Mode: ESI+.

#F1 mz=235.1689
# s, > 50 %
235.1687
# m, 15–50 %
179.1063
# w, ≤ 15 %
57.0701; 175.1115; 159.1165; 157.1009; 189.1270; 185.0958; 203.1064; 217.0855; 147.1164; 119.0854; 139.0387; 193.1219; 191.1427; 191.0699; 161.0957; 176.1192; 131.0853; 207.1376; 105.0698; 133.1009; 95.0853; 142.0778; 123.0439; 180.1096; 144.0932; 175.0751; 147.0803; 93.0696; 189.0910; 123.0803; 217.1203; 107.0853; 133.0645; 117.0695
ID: [M+H]+ of C15H22O2; best candidate, uncertain: 3,5-Ditert-butyl-4-hydroxybenzaldehyde, CC(C)(C)c1cc(C=O)cc(C(C)(C)C)c1O. Elutes at 6.7 min.
Fragment ions: 57.0701: C4H9+; 93.0696: C7H9+; 95.0853: C7H11+; 105.0698: C8H9+; 119.0854: C9H11+; 123.0439: C7H7O2+; 131.0853: C10H11+; 133.1009: C10H13+; 147.0803: C10H11O+; 147.1164: C11H15+; 157.1009: C12H13+; 159.1165: C12H15+; 161.0957: C11H13O+; 175.1115: C12H15O+; 179.1063: C11H15O2+; 189.1270: C13H17O+; 191.1427: C13H19O+; 193.1219: C12H17O2+; 207.1376: C13H19O2+; 235.1687: C15H23O2+ (precursor)
Ranked candidates for C15H22O2 [M+H]+: 3,5-Ditert-butyl-4-hydroxybenzaldehyde, CC(C)(C)c1cc(C=O)cc(C(C)(C)C)c1O: 0.70; 3,5-Di-tert-butylsalicylaldehyde, CC(C)(C)c1cc(C=O)c(O)c(C(C)(C)C)c1: 0.18; something else: 0.12

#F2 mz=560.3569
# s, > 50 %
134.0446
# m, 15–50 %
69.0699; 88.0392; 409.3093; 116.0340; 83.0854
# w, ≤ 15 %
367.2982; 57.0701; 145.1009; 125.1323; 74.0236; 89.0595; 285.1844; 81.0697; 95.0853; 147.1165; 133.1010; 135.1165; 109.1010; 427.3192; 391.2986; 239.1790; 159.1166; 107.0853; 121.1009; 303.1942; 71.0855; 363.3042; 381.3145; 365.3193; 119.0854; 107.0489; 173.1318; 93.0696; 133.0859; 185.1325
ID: Ion C32H50NO7+, likely [M+H]+ of C32H49NO7; structure open. Elutes at 6.7 min.
Fragment ions: 57.0701: C4H9+; 69.0699: C5H9+; 71.0855: C5H11+; 74.0236: C2H4NO2+; 81.0697: C6H9+; 83.0854: C6H11+; 88.0392: C3H6NO2+; 93.0696: C7H9+; 95.0853: C7H11+; 107.0489: C7H7O+; 107.0853: C8H11+; 109.1010: C8H13+; 116.0340: C4H6NO3+; 119.0854: C9H11+; 121.1009: C9H13+; 125.1323: C9H17+; 133.1010: C10H13+; 134.0446: C4H8NO4+; 135.1165: C10H15+; 145.1009: C11H13+; 147.1165: C11H15+; 159.1166: C12H15+; 173.1318: C13H17+; 185.1325: C14H17+; 239.1790: C18H23+; 285.1844: C19H25O2+; 303.1942: C19H27O3+; 363.3042: C27H39+; 365.3193: C27H41+; 367.2982: C26H39O+; 381.3145: C27H41O+; 391.2986: C28H39O+; 409.3093: C28H41O2+; 427.3192: C28H43O3+

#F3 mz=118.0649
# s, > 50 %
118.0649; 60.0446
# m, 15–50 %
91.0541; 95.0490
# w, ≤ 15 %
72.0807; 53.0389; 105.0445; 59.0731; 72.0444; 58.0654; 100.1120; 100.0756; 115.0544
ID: Ion formula probably C8H8N+. Elutes at 6.5 min.

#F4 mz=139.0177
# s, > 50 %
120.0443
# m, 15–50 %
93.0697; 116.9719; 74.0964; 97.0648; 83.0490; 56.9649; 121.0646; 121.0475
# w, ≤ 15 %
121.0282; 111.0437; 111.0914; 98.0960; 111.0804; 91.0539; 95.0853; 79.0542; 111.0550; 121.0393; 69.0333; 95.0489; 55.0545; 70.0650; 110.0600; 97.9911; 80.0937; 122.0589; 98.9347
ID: Likely calcium adduct ion: CaC4H7N2O+. A better scan would help confirm this. Elutes at 6.8 min.

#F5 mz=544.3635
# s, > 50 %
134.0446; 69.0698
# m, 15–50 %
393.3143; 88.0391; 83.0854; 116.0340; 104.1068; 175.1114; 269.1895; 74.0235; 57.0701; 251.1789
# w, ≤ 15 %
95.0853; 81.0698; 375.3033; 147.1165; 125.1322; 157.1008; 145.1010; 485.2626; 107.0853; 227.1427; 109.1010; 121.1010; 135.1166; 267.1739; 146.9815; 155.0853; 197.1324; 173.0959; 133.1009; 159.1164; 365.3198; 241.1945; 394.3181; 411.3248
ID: Ion formula probably C32H50NO6+. Another ion of the same compound would help confirm this. Elutes at 6.6 min.
Fragment ions: 57.0701: C4H9+; 69.0698: C5H9+; 74.0235: C2H4NO2+; 81.0698: C6H9+; 83.0854: C6H11+; 88.0391: C3H6NO2+; 95.0853: C7H11+; 104.1068: C5H14NO+; 107.0853: C8H11+; 109.1010: C8H13+; 116.0340: C4H6NO3+; 121.1010: C9H13+; 125.1322: C9H17+; 133.1009: C10H13+; 134.0446: C4H8NO4+; 135.1166: C10H15+; 145.1010: C11H13+; 147.1165: C11H15+; 155.0853: C12H11+; 157.1008: C12H13+; 159.1164: C12H15+; 173.0959: C12H13O+; 175.1114: C12H15O+; 197.1324: C15H17+; 227.1427: C16H19O+; 241.1945: C18H25+; 251.1789: C19H23+; 267.1739: C19H23O+; 269.1895: C19H25O+; 365.3198: C27H41+; 375.3033: C28H39+; 393.3143: C28H41O+; 411.3248: C28H43O2+

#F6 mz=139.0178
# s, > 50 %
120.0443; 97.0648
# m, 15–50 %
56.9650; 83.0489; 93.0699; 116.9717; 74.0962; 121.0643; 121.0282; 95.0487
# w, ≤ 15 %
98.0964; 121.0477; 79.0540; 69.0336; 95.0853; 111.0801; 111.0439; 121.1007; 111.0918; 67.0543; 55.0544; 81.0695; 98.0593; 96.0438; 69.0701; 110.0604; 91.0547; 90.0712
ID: Likely calcium adduct ion: CaC4H7N2O+. A better scan would help confirm this. Elutes at 6.6 min.

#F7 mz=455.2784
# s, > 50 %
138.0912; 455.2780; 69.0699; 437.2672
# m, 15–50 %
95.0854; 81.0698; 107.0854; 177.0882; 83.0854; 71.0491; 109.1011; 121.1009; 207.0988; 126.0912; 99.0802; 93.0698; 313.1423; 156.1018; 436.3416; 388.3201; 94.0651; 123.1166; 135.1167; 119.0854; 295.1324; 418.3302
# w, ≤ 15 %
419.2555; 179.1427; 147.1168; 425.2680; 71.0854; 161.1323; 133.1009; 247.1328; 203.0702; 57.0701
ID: Composition C28H39O5+; not identified further. A better scan would help confirm this. Elutes at 6.6 min.
Fragment ions: 57.0701: C4H9+; 69.0699: C5H9+; 71.0491: C4H7O+; 71.0854: C5H11+; 81.0698: C6H9+; 83.0854: C6H11+; 93.0698: C7H9+; 95.0854: C7H11+; 99.0802: C6H11O+; 107.0854: C8H11+; 109.1011: C8H13+; 119.0854: C9H11+; 121.1009: C9H13+; 123.1166: C9H15+; 133.1009: C10H13+; 135.1167: C10H15+; 147.1168: C11H15+; 161.1323: C12H17+; 179.1427: C12H19O+; 203.0702: C12H11O3+; 247.1328: C15H19O3+; 295.1324: C19H19O3+; 313.1423: C19H21O4+; 425.2680: C27H37O4+; 437.2672: C28H37O4+; 455.2780: C28H39O5+ (precursor)

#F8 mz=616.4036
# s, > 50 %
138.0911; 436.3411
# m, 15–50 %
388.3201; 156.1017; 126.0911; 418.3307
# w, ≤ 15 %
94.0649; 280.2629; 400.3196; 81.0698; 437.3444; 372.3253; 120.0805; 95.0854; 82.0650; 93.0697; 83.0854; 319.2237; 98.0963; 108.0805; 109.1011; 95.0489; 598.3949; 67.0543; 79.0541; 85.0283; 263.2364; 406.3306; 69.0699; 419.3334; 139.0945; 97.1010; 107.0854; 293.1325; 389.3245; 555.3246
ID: Ion C32H58NO10+, likely [M+H]+ of C32H57NO10; structure open. Elutes at 6.6 min.
Fragment ions: 81.0698: C6H9+; 82.0650: C5H8N+; 83.0854: C6H11+; 93.0697: C7H9+; 94.0649: C6H8N+; 95.0489: C6H7O+; 95.0854: C7H11+; 98.0963: C6H12N+; 108.0805: C7H10N+; 109.1011: C8H13+; 120.0805: C8H10N+; 126.0911: C7H12NO+; 138.0911: C8H12NO+; 156.1017: C8H14NO2+; 280.2629: C18H34NO+; 372.3253: C25H42NO+; 388.3201: C25H42NO2+; 418.3307: C26H44NO3+; 436.3411: C26H46NO4+

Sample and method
Species: Alternaria
Mass spectrometer: Q Exactive
Study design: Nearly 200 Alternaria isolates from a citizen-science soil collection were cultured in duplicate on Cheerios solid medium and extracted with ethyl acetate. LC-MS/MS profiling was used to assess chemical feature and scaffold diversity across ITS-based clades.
Extract: ethyl acetate
Method: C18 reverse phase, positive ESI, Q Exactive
Material: fungal culture extract
Time: 3 weeks
Dataset: Chemical and Genetic Fungal Diversity
Keywords: LCMS, ALTERNARIA
